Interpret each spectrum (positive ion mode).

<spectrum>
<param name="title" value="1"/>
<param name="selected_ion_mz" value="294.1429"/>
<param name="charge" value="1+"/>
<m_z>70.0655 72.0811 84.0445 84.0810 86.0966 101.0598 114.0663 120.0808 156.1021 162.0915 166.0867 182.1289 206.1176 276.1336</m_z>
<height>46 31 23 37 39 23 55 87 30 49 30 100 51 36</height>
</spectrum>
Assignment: Losses from the precursor: H2O to 276.1336. Tentative formulas, best first: C14H20N3O4+ 0.83. The first would be C14H19N3O4 as [M+H]+. If C14H20N3O4+: peaks explained: 276.1336 C14H18N3O3+, 206.1176 C12H16NO2+, 182.1289 C9H16N3O+, 166.0867 C9H12NO2+, 162.0915 C10H12NO+, 156.1021 C8H14NO2+, 120.0808 C8H10N+, 114.0663 C4H8N3O+, 101.0598 C5H9O2+, 86.0966 C5H12N+, 84.0810 C5H10N+, 84.0445 C4H6NO+, 72.0811 C4H10N+, 70.0655 C4H8N+. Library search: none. Retention 56 s.

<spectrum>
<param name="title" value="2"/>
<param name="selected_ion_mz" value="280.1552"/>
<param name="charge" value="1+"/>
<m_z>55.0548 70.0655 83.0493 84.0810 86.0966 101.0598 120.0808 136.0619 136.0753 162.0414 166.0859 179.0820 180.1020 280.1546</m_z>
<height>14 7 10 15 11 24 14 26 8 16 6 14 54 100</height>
<assignment>"C4H7+" "C4H8N+" "C5H7O+" "C5H10N+" "C5H12N+" "C5H9O2+" "C8H10N+" "" "C8H10NO+" "" "C9H12NO2+" "" "C10H14NO2+" "C15H22NO4+ precursor"</assignment>
</spectrum>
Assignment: Ion formula probably C15H22NO4+. A better scan would help confirm this. Retention 57 s.

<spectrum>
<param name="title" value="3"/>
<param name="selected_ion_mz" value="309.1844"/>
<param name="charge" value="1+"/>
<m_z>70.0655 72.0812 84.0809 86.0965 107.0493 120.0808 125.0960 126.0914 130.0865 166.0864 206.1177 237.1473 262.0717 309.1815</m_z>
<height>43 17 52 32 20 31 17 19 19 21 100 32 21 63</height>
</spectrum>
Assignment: Fragments with one fitting formula: 120.0808 C8H10N+, 86.0965 C5H12N+, 84.0809 C5H10N+, 72.0812 C4H10N+, 70.0655 C4H8N+. Possible markers: 120.0808 (phenylalanine immonium), 86.0965 (leucine or isoleucine immonium), 84.0809 (lysine or pipecolate immonium). No formula scored well. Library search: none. Retention 54 s.

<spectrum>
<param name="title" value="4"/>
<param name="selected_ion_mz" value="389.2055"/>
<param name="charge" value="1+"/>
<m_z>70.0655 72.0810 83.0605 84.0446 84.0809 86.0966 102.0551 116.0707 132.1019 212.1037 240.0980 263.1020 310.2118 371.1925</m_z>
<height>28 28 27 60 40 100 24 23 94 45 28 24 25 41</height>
<assignment>"C4H8N+" "C4H10N+" "C4H7N2+" "C4H6NO+" "C5H10N+" "C5H12N+" "C4H8NO2+" "C5H10NO2+" "C6H14NO2+" "C9H14N3O3+" "C10H14N3O4+" "C13H15N2O4+" "" "C16H27N4O6+ loss of H2O"</assignment>
</spectrum>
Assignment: Likely formula C16H28N4O7 ([M+H]+, ion C16H29N4O7+). A better scan would help confirm this. Retention 59 s.

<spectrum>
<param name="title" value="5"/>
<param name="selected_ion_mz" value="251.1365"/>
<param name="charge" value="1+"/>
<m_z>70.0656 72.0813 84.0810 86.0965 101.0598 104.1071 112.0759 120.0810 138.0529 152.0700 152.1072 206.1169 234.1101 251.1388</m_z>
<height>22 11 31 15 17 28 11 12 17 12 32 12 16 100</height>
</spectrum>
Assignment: Losses from the precursor: NH3 to 234.1101. Fragments with one fitting formula: 104.1071 C5H14NO+, 86.0965 C5H12N+, 84.0810 C5H10N+, 72.0813 C4H10N+, 70.0656 C4H8N+. Possible markers: 104.1071 (choline), 86.0965 (leucine or isoleucine immonium), 84.0810 (lysine or pipecolate immonium). Tentative formulas, best first: C11H20N2NaO3+ 0.29. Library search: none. Retention 53 s.

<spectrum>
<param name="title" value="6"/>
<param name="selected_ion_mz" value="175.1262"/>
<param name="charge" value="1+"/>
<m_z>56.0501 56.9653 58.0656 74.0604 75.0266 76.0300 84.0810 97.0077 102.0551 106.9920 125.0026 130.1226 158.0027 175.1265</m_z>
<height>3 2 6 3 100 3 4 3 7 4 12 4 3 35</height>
<assignment>"" "" "C3H8N+" "" "C3H7S+" "" "" "" "" "" "" "" "" "C8H19N2S+ precursor"</assignment>
</spectrum>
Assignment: Ion formula probably C8H19N2S+. Retention 62 s.
Structure candidates for C8H18N2S [M+H]+, most likely first: N-(2-methylsulfanylethyl)piperidin-4-amine, CSCCNC1CCNCC1 (39%); not listed (61%)

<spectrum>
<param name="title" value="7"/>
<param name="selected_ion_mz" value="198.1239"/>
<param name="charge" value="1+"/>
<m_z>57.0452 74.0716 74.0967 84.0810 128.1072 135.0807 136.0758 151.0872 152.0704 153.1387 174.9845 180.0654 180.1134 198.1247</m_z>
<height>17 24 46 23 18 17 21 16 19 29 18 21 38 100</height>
<assignment>"C2H5N2+" "" "C4H12N+" "C5H10N+" "C7H14NO+ loss of C2H2N2O" "" "C8H10NO+ loss of CH6N2O" "C8H11N2O+ loss of CH5NO" "C8H10NO2+ loss of CH6N2" "" "" "" "C9H14N3O+ loss of H2O" "C9H16N3O2+ precursor"</assignment>
</spectrum>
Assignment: Ion formula probably C9H16N3O2+. Retention 63 s.

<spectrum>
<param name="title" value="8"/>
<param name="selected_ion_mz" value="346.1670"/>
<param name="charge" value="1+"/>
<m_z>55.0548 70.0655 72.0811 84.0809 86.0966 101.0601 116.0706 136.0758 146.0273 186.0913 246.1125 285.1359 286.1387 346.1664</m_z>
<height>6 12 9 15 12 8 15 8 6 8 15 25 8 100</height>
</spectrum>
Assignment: Fragments with one fitting formula: 116.0706 C5H10NO2+, 86.0966 C5H12N+, 84.0809 C5H10N+, 72.0811 C4H10N+, 70.0655 C4H8N+, 55.0548 C4H7+. Possible markers: 86.0966 (leucine or isoleucine immonium), 84.0809 (lysine or pipecolate immonium), 70.0655 (proline immonium). Tentative formulas, best first: C19H24NO5+ 0.14. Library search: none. Retention 53 s.

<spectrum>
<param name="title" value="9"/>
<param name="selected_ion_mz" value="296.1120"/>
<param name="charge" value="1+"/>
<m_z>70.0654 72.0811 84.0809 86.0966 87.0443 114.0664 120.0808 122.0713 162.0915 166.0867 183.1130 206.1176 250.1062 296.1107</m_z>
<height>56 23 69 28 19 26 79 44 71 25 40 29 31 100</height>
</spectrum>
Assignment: Losses from the precursor: CH2O2 to 250.1062, C6H8O6 to 120.0808. Fragments with one fitting formula: 120.0808 C8H10N+, 87.0443 C4H7O2+, 86.0966 C5H12N+, 84.0809 C5H10N+, 72.0811 C4H10N+, 70.0654 C4H8N+. Possible markers: 120.0808 (phenylalanine immonium), 86.0966 (leucine or isoleucine immonium), 84.0809 (lysine or pipecolate immonium). No formula scored well. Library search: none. Retention 51 s.

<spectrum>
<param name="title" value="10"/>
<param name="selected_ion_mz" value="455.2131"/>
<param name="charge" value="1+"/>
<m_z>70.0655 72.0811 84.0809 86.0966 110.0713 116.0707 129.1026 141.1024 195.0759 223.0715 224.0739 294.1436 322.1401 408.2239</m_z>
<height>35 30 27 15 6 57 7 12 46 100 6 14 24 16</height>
<assignment>"C4H8N+" "C4H10N+" "C5H10N+" "C5H12N+" "C5H8N3+" "C5H10NO2+" "C6H13N2O+" "C7H13N2O+" "C9H11N2O3+" "C10H11N2O4+" "" "C14H20N3O4+" "C15H20N3O5+" ""</assignment>
</spectrum>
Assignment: Ion formula probably C20H31N4O8+. This spectrum alone may not be enough to confirm it. Retention 61 s.
Structure candidates for C20H32N4O9 [M+H-H2O]+, most likely first: CC(C)C(NC(=O)C1CCCN1C(=O)C(CCC(=O)O)NC(=O)C(N)CCC(=O)O)C(=O)O (in silico) (10%); not listed (90%)

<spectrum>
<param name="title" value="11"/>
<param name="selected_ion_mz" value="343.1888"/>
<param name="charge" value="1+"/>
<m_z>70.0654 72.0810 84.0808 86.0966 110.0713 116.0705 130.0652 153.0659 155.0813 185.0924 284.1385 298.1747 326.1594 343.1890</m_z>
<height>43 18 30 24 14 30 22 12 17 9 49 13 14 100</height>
<assignment>"C4H8N+" "C4H10N+" "C5H10N+" "C5H12N+" "C5H8N3+" "C5H10NO2+" "C9H8N+" "C7H9N2O2+" "C7H11N2O2+" "" "C16H18N3O2+ loss of CH5N3" "" "C17H20N5O2+ loss of NH3" "C17H23N6O2+ precursor"</assignment>
</spectrum>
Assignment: Likely formula C17H22N6O2 ([M+H]+, ion C17H23N6O2+). Retention 61 s.
Structure candidates for C17H22N6O2 [M+H]+, most likely first: NC(N)=NCCCC1NC(=O)C(Cc2c[nH]c3ccccc23)NC1=O (50%); not listed (50%)

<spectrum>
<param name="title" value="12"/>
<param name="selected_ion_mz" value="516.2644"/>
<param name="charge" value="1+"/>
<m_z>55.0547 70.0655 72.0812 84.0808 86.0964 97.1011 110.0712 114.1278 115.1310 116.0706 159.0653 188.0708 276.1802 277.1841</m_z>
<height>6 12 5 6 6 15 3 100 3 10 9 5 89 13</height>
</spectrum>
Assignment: Fragments with one fitting formula: 116.0706 C5H10NO2+, 114.1278 C7H16N+, 97.1011 C7H13+, 86.0964 C5H12N+, 84.0808 C5H10N+, 70.0655 C4H8N+, 55.0547 C4H7+. Tentative formulas, best first: C21H42NO13+ 0.29. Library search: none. Retention 56 s.

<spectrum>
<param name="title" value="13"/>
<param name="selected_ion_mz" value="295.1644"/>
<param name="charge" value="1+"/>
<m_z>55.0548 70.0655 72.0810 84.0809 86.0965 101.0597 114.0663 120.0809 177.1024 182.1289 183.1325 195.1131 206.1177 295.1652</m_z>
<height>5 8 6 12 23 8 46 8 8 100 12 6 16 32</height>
<assignment>"C4H7+" "C4H8N+" "C4H10N+" "C5H10N+" "C5H12N+" "C5H9O2+" "" "C8H10N+" "C10H13N2O+" "" "" "C10H15N2O2+" "C12H16NO2+ loss of C3H7NO2" "C15H23N2O4+ precursor"</assignment>
</spectrum>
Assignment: Likely formula C15H22N2O4 ([M+H]+, ion C15H23N2O4+). Retention 58 s.

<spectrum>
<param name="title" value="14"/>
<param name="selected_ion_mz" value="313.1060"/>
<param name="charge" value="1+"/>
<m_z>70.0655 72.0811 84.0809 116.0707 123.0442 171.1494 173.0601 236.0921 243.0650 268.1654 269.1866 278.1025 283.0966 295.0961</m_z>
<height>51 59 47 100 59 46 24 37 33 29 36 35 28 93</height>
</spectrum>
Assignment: Losses from the precursor: H2O to 295.0961, CH2O to 283.0966. Fragments with one fitting formula: 116.0707 C5H10NO2+, 84.0809 C5H10N+, 72.0811 C4H10N+, 70.0655 C4H8N+. Possible markers: 84.0809 (lysine or pipecolate immonium), 70.0655 (proline immonium). No formula scored well. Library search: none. Retention 60 s.

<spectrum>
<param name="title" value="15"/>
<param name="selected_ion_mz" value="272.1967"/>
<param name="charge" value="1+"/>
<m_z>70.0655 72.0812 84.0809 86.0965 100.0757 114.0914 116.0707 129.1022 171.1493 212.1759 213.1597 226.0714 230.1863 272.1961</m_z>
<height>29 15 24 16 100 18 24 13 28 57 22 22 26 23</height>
<assignment>"C4H8N+" "C4H10N+" "C5H10N+" "C5H12N+" "C5H10NO+" "C6H12NO+" "C5H10NO2+" "C6H13N2O+" "C9H19N2O+" "C11H22N3O+ loss of C2H4O2" "C11H21N2O2+ loss of C2H5NO" "" "C11H24N3O2+ loss of C2H2O" "C13H26N3O3+ precursor"</assignment>
</spectrum>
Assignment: Tentatively N-[4-[3-acetamidopropyl(acetyl)amino]butyl]acetamide, CC(=O)NCCCCN(CCCNC(C)=O)C(C)=O (C13H25N3O3, [M+H]+). Retention 62 s.
Structure candidates for C13H25N3O3 [M+H]+, most likely first: N-[4-[3-acetamidopropyl(acetyl)amino]butyl]acetamide, CC(=O)NCCCCN(CCCNC(C)=O)C(C)=O (53%); not listed (47%)

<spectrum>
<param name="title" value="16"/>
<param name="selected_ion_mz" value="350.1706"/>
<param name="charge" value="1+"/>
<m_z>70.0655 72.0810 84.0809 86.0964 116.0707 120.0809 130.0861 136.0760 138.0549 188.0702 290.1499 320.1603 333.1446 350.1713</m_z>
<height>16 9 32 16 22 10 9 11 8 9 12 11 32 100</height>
<assignment>"C4H8N+" "C4H10N+" "C5H10N+" "C5H12N+" "C5H10NO2+" "C8H10N+" "C6H12NO2+" "C8H10NO+" "C7H8NO2+" "C11H10NO2+" "C15H20N3O3+ loss of C2H4O2" "C16H22N3O4+ loss of CH2O" "C17H21N2O5+ loss of NH3" "C17H24N3O5+ precursor"</assignment>
</spectrum>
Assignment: Likely formula C17H23N3O5 ([M+H]+, ion C17H24N3O5+). Retention 64 s.

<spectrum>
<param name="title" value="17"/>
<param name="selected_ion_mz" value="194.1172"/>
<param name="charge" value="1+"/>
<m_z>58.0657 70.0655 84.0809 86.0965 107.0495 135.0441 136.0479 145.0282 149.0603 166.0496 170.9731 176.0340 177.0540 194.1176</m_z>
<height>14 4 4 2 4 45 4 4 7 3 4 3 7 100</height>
<assignment>"C3H8N+" "C4H8N+" "C5H10N+" "C5H12N+" "C7H7O+ loss of C4H9NO" "C8H7O2+ loss of C3H9N" "" "" "C9H9O2+ loss of C2H7N" "" "" "" "" "C11H16NO2+ precursor"</assignment>
</spectrum>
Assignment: Likely formula C11H15NO2 ([M+H]+, ion C11H16NO2+). Retention 58 s.

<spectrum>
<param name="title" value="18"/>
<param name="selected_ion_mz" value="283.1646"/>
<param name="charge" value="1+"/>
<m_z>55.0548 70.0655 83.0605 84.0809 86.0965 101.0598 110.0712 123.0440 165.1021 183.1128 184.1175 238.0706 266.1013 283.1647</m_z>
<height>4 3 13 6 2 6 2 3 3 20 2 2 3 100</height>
<assignment>"C4H7+" "C4H8N+" "C4H7N2+" "C5H10N+" "C5H12N+" "C5H9O2+" "" "C7H7O2+" "C9H13N2O+" "C9H15N2O2+" "" "" "" "C14H23N2O4+ precursor"</assignment>
</spectrum>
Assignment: Ion formula probably C14H23N2O4+. A better scan would help confirm this. Retention 54 s.

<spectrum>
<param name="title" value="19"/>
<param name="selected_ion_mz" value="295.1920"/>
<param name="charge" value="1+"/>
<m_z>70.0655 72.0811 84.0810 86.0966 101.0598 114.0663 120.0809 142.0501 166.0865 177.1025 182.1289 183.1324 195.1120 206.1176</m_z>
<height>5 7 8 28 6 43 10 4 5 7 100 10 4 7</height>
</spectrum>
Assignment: Fragments with one fitting formula: 120.0809 C8H10N+, 86.0966 C5H12N+, 84.0810 C5H10N+, 72.0811 C4H10N+. Possible markers: 86.0966 (leucine or isoleucine immonium). No formula scored well. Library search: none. Retention 61 s.

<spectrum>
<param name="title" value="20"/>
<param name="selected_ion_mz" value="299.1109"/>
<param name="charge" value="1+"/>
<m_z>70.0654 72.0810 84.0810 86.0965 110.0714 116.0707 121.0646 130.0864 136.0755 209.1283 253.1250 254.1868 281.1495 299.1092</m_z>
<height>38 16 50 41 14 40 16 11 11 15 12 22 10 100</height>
<assignment>"C4H8N+" "C4H10N+" "C5H10N+" "C5H12N+" "C5H8N3+" "C5H10NO2+" "" "C6H12NO2+" "" "C9H15N5O+•" "" "" "" "C10H15N6O5+ precursor"</assignment>
</spectrum>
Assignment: Ion formula probably C10H15N6O5+. Another ion of the same compound would help confirm this. Retention 60 s.

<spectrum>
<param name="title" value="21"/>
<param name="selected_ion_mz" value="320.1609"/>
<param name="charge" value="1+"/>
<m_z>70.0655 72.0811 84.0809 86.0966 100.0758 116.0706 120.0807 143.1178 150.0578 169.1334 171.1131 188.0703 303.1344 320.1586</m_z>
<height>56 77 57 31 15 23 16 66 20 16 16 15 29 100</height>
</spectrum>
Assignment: Losses from the precursor: NH3 to 303.1344. Tentative formulas, best first: C16H22N3O4+ 0.86. If C16H22N3O4+: peaks explained: 303.1344 C16H19N2O4+, 188.0703 C11H10NO2+, 171.1131 C8H15N2O2+, 169.1334 C9H17N2O+, 143.1178 C7H15N2O+, 120.0807 C8H10N+, 116.0706 C5H10NO2+, 100.0758 C5H10NO+, 86.0966 C5H12N+, 84.0809 C5H10N+, 72.0811 C4H10N+, 70.0655 C4H8N+. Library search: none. Retention 59 s.

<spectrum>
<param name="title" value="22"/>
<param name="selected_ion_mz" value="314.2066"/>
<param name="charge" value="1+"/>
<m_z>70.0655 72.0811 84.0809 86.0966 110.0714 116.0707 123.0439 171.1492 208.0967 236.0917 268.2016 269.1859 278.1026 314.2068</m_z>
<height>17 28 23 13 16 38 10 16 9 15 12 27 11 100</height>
<assignment>"C4H8N+" "C4H10N+" "C5H10N+" "C5H12N+" "C5H8N3+" "C5H10NO2+" "C7H7O2+" "C9H19N2O+" "" "" "C14H26N3O2+ loss of CH2O2" "C14H25N2O3+ loss of CH3NO" "" "C15H28N3O4+ precursor"</assignment>
</spectrum>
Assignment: Likely formula C15H27N3O4 ([M+H]+, ion C15H28N3O4+). Retention 63 s.
Structure candidates for C15H27N3O4 [M+H]+, most likely first: Val-Val-Pro, CC(C)C(N)C(=O)NC(C(=O)N1CCCC1C(=O)O)C(C)C (10%); not listed (90%)

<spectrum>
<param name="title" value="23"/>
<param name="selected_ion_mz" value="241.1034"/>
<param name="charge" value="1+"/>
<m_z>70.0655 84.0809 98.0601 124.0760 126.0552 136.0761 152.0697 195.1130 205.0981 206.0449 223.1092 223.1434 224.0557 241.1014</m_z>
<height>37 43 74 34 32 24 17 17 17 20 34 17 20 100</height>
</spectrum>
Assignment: No formula scored well. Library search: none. Retention 54 s.

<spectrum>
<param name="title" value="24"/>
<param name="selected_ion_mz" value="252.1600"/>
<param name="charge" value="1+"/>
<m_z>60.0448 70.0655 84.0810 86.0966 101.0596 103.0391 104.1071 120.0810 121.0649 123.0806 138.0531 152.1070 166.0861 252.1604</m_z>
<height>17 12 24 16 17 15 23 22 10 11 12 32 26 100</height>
<assignment>"C2H6NO+" "C4H8N+" "C5H10N+" "C5H12N+" "C5H9O2+" "C4H7O3+" "C5H14NO+" "C8H10N+" "C8H9O+" "C8H11O+" "" "C9H14NO+" "C9H12NO2+ loss of C5H10O" "C14H22NO3+ precursor"</assignment>
</spectrum>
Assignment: Likely formula C14H21NO3 ([M+H]+, ion C14H22NO3+). Retention 57 s.

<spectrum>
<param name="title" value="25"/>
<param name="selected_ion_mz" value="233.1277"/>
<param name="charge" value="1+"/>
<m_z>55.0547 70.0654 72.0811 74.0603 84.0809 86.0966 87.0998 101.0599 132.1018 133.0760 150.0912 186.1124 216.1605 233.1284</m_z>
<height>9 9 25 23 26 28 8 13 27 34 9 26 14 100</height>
<assignment>"C4H7+" "C4H8N+" "C4H10N+" "C3H8NO+" "C5H10N+" "C5H12N+" "" "C5H9O2+" "" "C8H9N2+" "C9H12NO+ loss of C4H5NO" "" "" "C13H17N2O2+ precursor"</assignment>
</spectrum>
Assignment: Ion formula probably C13H17N2O2+. Retention 58 s.

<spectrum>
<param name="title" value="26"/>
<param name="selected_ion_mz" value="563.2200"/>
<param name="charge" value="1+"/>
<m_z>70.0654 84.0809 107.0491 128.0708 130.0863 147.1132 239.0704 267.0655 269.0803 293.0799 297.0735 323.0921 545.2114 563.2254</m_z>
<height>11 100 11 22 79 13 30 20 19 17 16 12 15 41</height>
<assignment>"C4H8N+" "C5H10N+" "C7H7O+" "C6H10NO2+" "C6H12NO2+" "C6H15N2O2+" "C15H11O3+" "C16H11O4+" "C16H13O4+" "C18H13O4+" "C12H13N2O7+" "C19H15O5+" "C27H33N2O10+ loss of H2O" "C27H35N2O11+ precursor"</assignment>
</spectrum>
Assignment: Likely formula C27H34N2O11 ([M+H]+, ion C27H35N2O11+). Retention 64 s.

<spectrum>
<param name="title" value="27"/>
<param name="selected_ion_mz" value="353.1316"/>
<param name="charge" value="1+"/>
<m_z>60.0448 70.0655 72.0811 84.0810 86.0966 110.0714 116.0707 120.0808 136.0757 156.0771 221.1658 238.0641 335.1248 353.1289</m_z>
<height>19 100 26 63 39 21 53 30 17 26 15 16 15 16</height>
<assignment>"C2H6NO+" "C4H8N+" "C4H10N+" "C5H10N+" "C5H12N+" "" "C5H10NO2+" "C8H10N+" "C8H10NO+" "" "C13H21N2O+" "C15H10O3+•" "C16H19N2O6+ loss of H2O" ""</assignment>
</spectrum>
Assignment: Ion formula probably C16H21N2O7+. This spectrum alone may not be enough to confirm it. Retention 60 s.
Structure candidates for C16H20N2O7 [M+H]+, most likely first: Cc1cc2nc(C(=O)O)c(=O)n(CC(O)C(O)C(O)CO)c2cc1C (40%); not listed (60%)

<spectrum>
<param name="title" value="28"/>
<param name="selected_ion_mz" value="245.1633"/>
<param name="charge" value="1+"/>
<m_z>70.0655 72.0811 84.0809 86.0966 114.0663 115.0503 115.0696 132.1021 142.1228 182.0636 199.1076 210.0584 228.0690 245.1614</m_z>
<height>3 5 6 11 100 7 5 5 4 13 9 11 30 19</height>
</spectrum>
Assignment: Fragments with one fitting formula: 86.0966 C5H12N+, 84.0809 C5H10N+, 72.0811 C4H10N+. No formula scored well. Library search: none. Retention 57 s.

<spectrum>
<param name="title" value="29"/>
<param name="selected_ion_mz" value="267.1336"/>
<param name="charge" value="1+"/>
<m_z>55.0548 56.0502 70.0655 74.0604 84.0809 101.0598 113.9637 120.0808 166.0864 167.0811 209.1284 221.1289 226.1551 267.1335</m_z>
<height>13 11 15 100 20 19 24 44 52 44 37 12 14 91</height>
<assignment>"C4H7+" "C3H6N+" "C4H8N+" "C3H8NO+" "C5H10N+" "C5H9O2+" "" "C8H10N+" "C9H12NO2+" "C8H11N2O2+" "C11H17N2O2+ loss of C2H2O2" "C12H17N2O2+ loss of CH2O2" "" "C13H19N2O4+ precursor"</assignment>
</spectrum>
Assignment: Likely formula C13H18N2O4 ([M+H]+, ion C13H19N2O4+). A better scan would help confirm this. Retention 62 s.

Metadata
Sample origin: Mus musculus
Mass spectrometer: Q Exactive
Study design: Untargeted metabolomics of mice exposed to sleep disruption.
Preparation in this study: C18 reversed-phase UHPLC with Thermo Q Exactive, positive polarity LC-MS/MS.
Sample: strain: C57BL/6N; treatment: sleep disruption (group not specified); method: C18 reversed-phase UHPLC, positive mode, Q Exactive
Data set: ONR MouseStudy
